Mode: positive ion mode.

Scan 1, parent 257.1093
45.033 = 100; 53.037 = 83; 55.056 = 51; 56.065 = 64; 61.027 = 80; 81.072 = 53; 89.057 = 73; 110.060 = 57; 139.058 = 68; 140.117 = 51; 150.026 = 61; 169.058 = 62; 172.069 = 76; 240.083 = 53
Best ion formula, uncertain: C11H17N2O5+. This scan alone may not settle the call. Confidence 0.73. Retention 270 s. Energy setting: 20.
Candidates for C11H16N2O5 [M+H]+, with the chance of each: 1-(beta-Ribofuranosyl)-1,4-dihydronicotinamide, NC(=O)C1=CN(C2OC(CO)C(O)C2O)C=CC1: 0.28 | NC(=O)C1=CN(C2OC(CO)C(O)C2O)CC=C1: 0.05 | NC(=O)C1=CC=CN(C2OC(CO)C(O)C2O)C1: 0.03 | none of these: 0.64
Assigned peaks: 45.033: C2H5O+ | 53.037: C4H5+ | 55.056: C4H7+ | 61.027: C2H5O2+ | 110.060: C6H8NO+ | 139.058: C4H11O5+ | 169.058: C7H9N2O3+ (loss of C4H8O2) | 240.083: C11H14NO5+ (loss of NH3)

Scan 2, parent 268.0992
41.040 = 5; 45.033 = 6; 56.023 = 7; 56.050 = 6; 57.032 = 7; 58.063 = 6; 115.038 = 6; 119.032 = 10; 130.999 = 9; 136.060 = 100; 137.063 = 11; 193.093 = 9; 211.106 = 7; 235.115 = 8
[M+H]+ of C10H13N5O4; a weak lead is Adenosine, Nc1ncnc2c1ncn2C1OC(CO)C(O)C1O or something close to it. This scan alone may not settle the call. Confidence 0.51. Retention 270 s. Energy setting: 20.
Candidates for C10H13N5O4 [M+H]+, with the chance of each: Adenosine, Nc1ncnc2c1ncn2C1OC(CO)C(O)C1O: 0.19 | none of these: 0.81
Assigned peaks: 41.040: C3H5+ | 45.033: C2H5O+ | 56.050: C3H6N+ | 58.063: C3H8N+ | 115.038: C5H7O3+ | 119.032: C4H7O4+

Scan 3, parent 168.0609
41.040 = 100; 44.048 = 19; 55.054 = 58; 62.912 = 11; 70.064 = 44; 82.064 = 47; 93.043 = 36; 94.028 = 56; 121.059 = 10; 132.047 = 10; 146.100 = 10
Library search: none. Formula: undetermined. Fragments with one fitting formula: 70.064 C4H8N+, 55.054 C4H7+, 44.048 C2H6N+, 41.040 C3H5+. Retention 270 s. Energy setting: 20.

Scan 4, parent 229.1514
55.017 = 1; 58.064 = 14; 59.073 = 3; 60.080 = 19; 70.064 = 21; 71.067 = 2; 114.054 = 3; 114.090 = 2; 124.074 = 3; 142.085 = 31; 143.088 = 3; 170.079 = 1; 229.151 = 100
Best ion formula, uncertain: C11H21N2O3+. Confidence 0.65. Retention 270 s. Energy setting: 20.
Assigned peaks: 55.017: C3H3O+ | 58.064: C3H8N+ | 60.080: C3H10N+ | 70.064: C4H8N+ | 114.054: C5H8NO2+ | 114.090: C6H12NO+ | 124.074: C7H10NO+ | 142.085: C7H12NO2+ (loss of C4H9NO) | 170.079: C8H12NO3+ (loss of C3H9N) | 229.151: C11H21N2O3+ precursor

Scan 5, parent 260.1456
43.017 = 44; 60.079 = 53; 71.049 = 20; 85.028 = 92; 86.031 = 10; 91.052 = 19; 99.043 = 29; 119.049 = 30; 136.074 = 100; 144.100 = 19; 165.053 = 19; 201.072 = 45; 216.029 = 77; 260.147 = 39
Tentatively the lipid CAR 5:1;O (C12H21NO5, [M+H]+). Confidence 0.67. Retention 270 s. Energy setting: 20.
Assigned peaks: 43.017: C2H3O+ | 60.079: C3H10N+ | 71.049: C4H7O+ | 85.028: C4H5O2+ | 99.043: C5H7O2+ | 119.049: C8H7O+ | 136.074: C8H10NO+ | 144.100: C7H14NO2+ | 165.053: C9H9O3+ (loss of C3H13NO2) | 260.147: C12H22NO5+ precursor

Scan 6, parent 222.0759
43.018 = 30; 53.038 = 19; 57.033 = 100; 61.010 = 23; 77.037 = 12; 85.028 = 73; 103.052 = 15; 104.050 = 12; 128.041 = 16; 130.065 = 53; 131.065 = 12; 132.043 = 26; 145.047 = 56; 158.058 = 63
Best ion formula, uncertain: C8H16NO4S+. The call may need more than this one scan. Confidence 0.66. Retention 270 s. Energy setting: 20.
Assigned peaks: 43.018: C2H3O+ | 53.038: C4H5+ | 57.033: C3H5O+ | 61.010: C2H5S+ | 77.037: C6H5+ | 85.028: C4H5O2+ | 103.052: C8H7+

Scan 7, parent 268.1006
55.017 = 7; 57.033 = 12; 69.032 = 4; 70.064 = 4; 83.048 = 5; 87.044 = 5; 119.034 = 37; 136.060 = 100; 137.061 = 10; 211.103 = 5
[M+H]+ of C10H13N5O4, probably Adenosine, Nc1ncnc2c1ncn2C1OC(CO)C(O)C1O. Confidence 0.72. Retention 270 s. Energy setting: 20.
Candidates for C10H13N5O4 [M+H]+, with the chance of each: Adenosine, Nc1ncnc2c1ncn2C1OC(CO)C(O)C1O: 0.72 | none of these: 0.28
Assigned peaks: 55.017: C3H3O+ | 57.033: C3H5O+ | 69.032: C4H5O+ | 70.064: C4H8N+ | 83.048: C5H7O+ | 87.044: C4H7O2+

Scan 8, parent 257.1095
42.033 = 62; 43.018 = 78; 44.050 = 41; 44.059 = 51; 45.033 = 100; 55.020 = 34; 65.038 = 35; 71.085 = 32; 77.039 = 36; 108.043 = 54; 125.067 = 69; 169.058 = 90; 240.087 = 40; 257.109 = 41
Best ion formula, uncertain: C11H17N2O5+. This scan alone may not settle the call. Confidence 0.76. Retention 271 s. Energy setting: 20.
Candidates for C11H16N2O5 [M+H]+, with the chance of each: 1-(beta-Ribofuranosyl)-1,4-dihydronicotinamide, NC(=O)C1=CN(C2OC(CO)C(O)C2O)C=CC1: 0.32 | NC(=O)C1=CN(C2OC(CO)C(O)C2O)CC=C1: 0.05 | NC(=O)C1=CC=CN(C2OC(CO)C(O)C2O)C1: 0.03 | none of these: 0.60
Assigned peaks: 42.033: C2H4N+ | 43.018: C2H3O+ | 44.050: C2H6N+ | 45.033: C2H5O+ | 65.038: C5H5+ | 71.085: C5H11+ | 77.039: C6H5+ | 108.043: C6H6NO+ | 240.087: C11H14NO5+ (loss of NH3) | 257.109: C11H17N2O5+ precursor

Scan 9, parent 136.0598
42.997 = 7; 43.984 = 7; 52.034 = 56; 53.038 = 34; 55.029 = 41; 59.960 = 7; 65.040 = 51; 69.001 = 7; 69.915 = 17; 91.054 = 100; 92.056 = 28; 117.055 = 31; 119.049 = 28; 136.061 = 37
The ion is C5H6N5+. This scan alone may not settle the call. Some main peaks are unassigned, so the spectrum may be mixed. The spectrum may be mixed. Retention 271 s. Energy setting: 20.

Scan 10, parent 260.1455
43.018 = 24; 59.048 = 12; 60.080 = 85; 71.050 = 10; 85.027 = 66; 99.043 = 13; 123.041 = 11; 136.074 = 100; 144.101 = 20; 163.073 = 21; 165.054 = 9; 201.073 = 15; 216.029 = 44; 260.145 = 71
Tentatively the lipid CAR 5:1;O (C12H21NO5, [M+H]+). Confidence 0.67. Retention 271 s. Energy setting: 20.
Assigned peaks: 43.018: C2H3O+ | 59.048: C3H7O+ | 60.080: C3H10N+ | 71.050: C4H7O+ | 85.027: C4H5O2+ | 99.043: C5H7O2+ | 136.074: C8H10NO+ | 144.101: C7H14NO2+ | 163.073: C10H11O2+ (loss of C2H11NO3) | 165.054: C9H9O3+ (loss of C3H13NO2) | 201.073: C9H13O5+ (loss of C3H9N) | 260.145: C12H22NO5+ precursor

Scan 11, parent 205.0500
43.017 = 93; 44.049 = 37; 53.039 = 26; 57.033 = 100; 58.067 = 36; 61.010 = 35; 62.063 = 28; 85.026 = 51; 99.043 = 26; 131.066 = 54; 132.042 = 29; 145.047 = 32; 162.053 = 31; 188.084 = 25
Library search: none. Formula: undetermined. Fragments with one fitting formula: 57.033 C3H5O+, 53.039 C4H5+, 44.049 C2H6N+, 43.017 C2H3O+. Retention 271 s. Energy setting: 20.

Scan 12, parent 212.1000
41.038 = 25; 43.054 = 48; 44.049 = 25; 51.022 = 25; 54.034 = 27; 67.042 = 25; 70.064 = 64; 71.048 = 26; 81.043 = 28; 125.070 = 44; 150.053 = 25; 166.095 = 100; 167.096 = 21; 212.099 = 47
Best ion formula, uncertain: C9H14N3O3+. This scan alone may not settle the call. Confidence 0.89. Retention 271 s. Energy setting: 20.
Assigned peaks: 41.038: C3H5+ | 43.054: C3H7+ | 44.049: C2H6N+ | 51.022: C4H3+ | 54.034: C3H4N+ | 70.064: C4H8N+ | 81.043: C4H5N2+ | 125.070: C6H9N2O+ (loss of C3H5NO2) | 150.053: C8H8NO2+ (loss of CH6N2O) | 166.095: C8H12N3O+ (loss of CH2O2)

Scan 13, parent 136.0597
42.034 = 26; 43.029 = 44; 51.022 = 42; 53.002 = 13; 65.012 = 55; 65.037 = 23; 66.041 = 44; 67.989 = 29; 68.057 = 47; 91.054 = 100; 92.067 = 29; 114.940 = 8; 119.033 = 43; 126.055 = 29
The ion is C5H6N5+. This scan alone may not settle the call. Some main peaks are unassigned, so the spectrum may be mixed. Retention 271 s. Energy setting: 20.

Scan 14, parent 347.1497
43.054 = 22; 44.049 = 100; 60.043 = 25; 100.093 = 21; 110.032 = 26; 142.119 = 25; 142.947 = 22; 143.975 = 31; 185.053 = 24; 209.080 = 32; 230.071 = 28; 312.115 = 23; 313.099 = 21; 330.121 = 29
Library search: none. Formula: undetermined. Mass differences fit NH3 to 330.121, H2O + NH3 to 312.115. Fragments with one fitting formula: 60.043 C2H6NO+, 44.049 C2H6N+, 43.054 C3H7+. Retention 271 s. Energy setting: 20.

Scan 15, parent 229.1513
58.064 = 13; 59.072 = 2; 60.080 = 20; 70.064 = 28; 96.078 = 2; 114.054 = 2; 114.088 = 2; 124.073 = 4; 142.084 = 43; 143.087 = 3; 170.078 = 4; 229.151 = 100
[M]+ of C11H21N2O3; best candidate, uncertain: Tmap, CC(C(=O)N1CCCC1C(=O)[O-])[N+](C)(C)C. Likely class: Carboxylic acids and derivatives. Confidence 0.70. Retention 271 s. Energy setting: 20.
Candidates for C11H20N2O3 [M]+, with the chance of each: Tmap, CC(C(=O)N1CCCC1C(=O)[O-])[N+](C)(C)C: 0.70 | none of these: 0.30
Assigned peaks: 58.064: C3H8N+ | 60.080: C3H10N+ | 70.064: C4H8N+ | 114.054: C5H8NO2+ | 124.073: C7H10NO+ | 142.084: C7H12NO2+ (loss of C4H9NO) | 229.151: C11H21N2O3+ precursor

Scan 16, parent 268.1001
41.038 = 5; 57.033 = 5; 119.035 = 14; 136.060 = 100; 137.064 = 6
[M+H]+ of C10H13N5O4, probably Adenosine, Nc1ncnc2c1ncn2C1OC(CO)C(O)C1O. Confidence 0.80. Retention 272 s. Energy setting: 20.
Candidates for C10H13N5O4 [M+H]+, with the chance of each: Adenosine, Nc1ncnc2c1ncn2C1OC(CO)C(O)C1O: 0.80 | none of these: 0.20
Assigned peaks: 41.038: C3H5+ | 57.033: C3H5O+

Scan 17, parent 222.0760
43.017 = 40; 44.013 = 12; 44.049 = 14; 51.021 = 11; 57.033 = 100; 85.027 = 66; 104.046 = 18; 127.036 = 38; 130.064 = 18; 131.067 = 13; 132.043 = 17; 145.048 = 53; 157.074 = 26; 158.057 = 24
Best ion formula, uncertain: C8H16NO4S+. The call may need more than this one scan. Confidence 0.52. Retention 272 s. Energy setting: 20.
Assigned peaks: 43.017: C2H3O+ | 51.021: C4H3+ | 57.033: C3H5O+ | 85.027: C4H5O2+ | 145.048: C6H9O4+ (loss of C2H7NS)

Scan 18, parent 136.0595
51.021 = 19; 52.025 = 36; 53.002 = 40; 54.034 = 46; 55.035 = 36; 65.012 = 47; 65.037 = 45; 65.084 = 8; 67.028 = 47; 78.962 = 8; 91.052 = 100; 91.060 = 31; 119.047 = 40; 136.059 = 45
The ion is C5H6N5+. This scan alone may not settle the call. Some main peaks are unassigned, so the spectrum may be mixed. Retention 272 s. Energy setting: 20.

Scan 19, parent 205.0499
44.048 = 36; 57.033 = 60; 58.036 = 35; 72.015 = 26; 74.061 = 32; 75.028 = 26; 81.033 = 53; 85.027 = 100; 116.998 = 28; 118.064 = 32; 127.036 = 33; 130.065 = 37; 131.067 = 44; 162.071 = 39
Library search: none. Formula: undetermined. Fragments with one fitting formula: 74.061 C3H8NO+, 57.033 C3H5O+, 44.048 C2H6N+. Retention 272 s. Energy setting: 20.

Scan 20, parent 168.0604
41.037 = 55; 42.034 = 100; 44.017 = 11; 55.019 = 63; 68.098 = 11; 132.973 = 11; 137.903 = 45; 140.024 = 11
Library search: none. Formula: undetermined. Fragments with one fitting formula: 42.034 C2H4N+, 41.037 C3H5+. Retention 272 s. Energy setting: 20.

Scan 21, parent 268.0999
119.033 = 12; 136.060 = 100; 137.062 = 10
[M+H]+ of C10H13N5O4, probably Adenosine, Nc1ncnc2c1ncn2C1OC(CO)C(O)C1O. Likely class: Purine nucleosides. Confidence 0.81. Retention 272 s. Energy setting: 20.
Candidates for C10H13N5O4 [M+H]+, with the chance of each: Adenosine, Nc1ncnc2c1ncn2C1OC(CO)C(O)C1O: 0.81 | none of these: 0.19

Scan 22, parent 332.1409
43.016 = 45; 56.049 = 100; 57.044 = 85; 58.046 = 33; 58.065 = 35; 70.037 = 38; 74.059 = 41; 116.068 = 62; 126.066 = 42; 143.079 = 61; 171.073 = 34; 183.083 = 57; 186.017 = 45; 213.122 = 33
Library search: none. Candidate ion formulas, none certain: C11H23N3NaO7+ (96% of fragment height). Fragments with one fitting formula: 116.068 C5H10NO2+, 74.059 C3H8NO+, 58.065 C3H8N+, 57.044 C2H5N2+, 56.049 C3H6N+, 43.016 C2H3O+. Retention 272 s. Energy setting: 20.

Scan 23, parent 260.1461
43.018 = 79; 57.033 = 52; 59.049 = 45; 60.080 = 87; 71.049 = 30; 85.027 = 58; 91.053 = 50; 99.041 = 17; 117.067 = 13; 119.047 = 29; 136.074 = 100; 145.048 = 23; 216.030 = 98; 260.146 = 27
Tentatively the lipid CAR 5:1;O (C12H21NO5, [M+H]+). Confidence 0.66. Retention 273 s. Energy setting: 20.
Assigned peaks: 43.018: C2H3O+ | 57.033: C3H5O+ | 59.049: C3H7O+ | 60.080: C3H10N+ | 71.049: C4H7O+ | 85.027: C4H5O2+ | 91.053: C7H7+ | 119.047: C8H7O+ | 136.074: C8H10NO+ | 145.048: C6H9O4+ | 260.146: C12H22NO5+ precursor

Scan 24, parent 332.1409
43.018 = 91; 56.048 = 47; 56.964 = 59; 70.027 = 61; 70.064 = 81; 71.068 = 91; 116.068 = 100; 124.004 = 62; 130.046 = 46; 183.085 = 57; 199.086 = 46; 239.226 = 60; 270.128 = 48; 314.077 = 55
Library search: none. Formula: undetermined. Fragments with one fitting formula: 70.064 C4H8N+, 70.027 C3H4NO+, 56.048 C3H6N+, 43.018 C2H3O+. Retention 273 s. Energy setting: 20.

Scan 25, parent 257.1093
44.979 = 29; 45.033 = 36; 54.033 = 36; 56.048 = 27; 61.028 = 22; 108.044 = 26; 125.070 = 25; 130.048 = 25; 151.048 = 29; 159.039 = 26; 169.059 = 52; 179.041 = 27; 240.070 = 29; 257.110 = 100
Best ion formula, uncertain: C11H17N2O5+. This scan alone may not settle the call. Confidence 0.70. Retention 273 s. Energy setting: 20.
Candidates for C11H16N2O5 [M+H]+, with the chance of each: 1-(beta-Ribofuranosyl)-1,4-dihydronicotinamide, NC(=O)C1=CN(C2OC(CO)C(O)C2O)C=CC1: 0.28 | NC(=O)C1=CN(C2OC(CO)C(O)C2O)CC=C1: 0.05 | NC(=O)C1=CC=CN(C2OC(CO)C(O)C2O)C1: 0.03 | none of these: 0.64
Assigned peaks: 45.033: C2H5O+ | 54.033: C3H4N+ | 56.048: C3H6N+ | 61.028: C2H5O2+ | 108.044: C6H6NO+ | 125.070: C6H9N2O+ | 130.048: C5H8NO3+ | 151.048: C7H7N2O2+ | 159.039: C5H7N2O4+ (loss of C6H10O) | 169.059: C7H9N2O3+ (loss of C4H8O2) | 257.110: C11H17N2O5+ precursor

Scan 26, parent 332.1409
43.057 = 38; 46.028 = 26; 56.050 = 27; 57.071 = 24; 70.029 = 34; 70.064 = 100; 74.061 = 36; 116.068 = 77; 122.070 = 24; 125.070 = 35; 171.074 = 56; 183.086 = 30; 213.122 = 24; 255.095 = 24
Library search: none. Candidate ion formulas, none certain: C11H23N3NaO7+ (95% of fragment height). Fragments with one fitting formula: 116.068 C5H10NO2+, 74.061 C3H8NO+, 70.064 C4H8N+, 70.029 C3H4NO+, 57.071 C4H9+, 56.050 C3H6N+. Retention 273 s. Energy setting: 20.

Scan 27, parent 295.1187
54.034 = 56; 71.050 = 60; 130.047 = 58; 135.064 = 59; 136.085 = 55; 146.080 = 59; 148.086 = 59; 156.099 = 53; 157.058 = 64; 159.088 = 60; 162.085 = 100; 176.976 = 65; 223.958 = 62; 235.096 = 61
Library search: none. Formula: undetermined. Mass differences fit C2H4O2 to 235.096. Fragments with one fitting formula: 146.080 C6H12NO3+, 54.034 C3H4N+. Retention 273 s. Energy setting: 20.

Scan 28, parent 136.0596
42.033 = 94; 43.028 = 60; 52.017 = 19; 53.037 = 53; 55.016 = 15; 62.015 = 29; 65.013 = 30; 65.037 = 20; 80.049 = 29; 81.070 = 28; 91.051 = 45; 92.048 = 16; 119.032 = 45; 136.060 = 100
Best ion formula, uncertain: C5H6N5+. This scan alone may not settle the call. Confidence 0.88. Retention 274 s. Energy setting: 20.
Assigned peaks: 42.033: C2H4N+ (loss of C3H2N4) | 52.017: C3H2N+ (loss of C2H4N4) | 65.013: C3HN2+ (loss of C2H5N3) | 136.060: C5H6N5+ precursor

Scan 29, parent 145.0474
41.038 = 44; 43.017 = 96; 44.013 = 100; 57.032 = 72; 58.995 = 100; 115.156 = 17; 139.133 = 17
The ion is C6H9O4+. This scan alone may not settle the call. Some main peaks are unassigned, so the spectrum may be mixed. Retention 274 s. Energy setting: 20.

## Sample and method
Species: Homo sapiens
MS platform: Bruker TIMS tof MS
Preparation in this study: Urine centrifuged, passed through 10 kDa FASP membrane (filtrate and residue collected) or left untreated, water-diluted; reversed-phase C18 LC, Bruker timsTOF/QTOF, positive mode, auto-MS/MS.
Extract: FASP filtrate
Material: urine
This injection: chromatography: Reversed phase; Bruker Intensity Solo 1.8 C18-2 (2.1 × 100 mm 1.8 μm 90 Å); factor: Metabolite peak Area; sample source: Urine
Data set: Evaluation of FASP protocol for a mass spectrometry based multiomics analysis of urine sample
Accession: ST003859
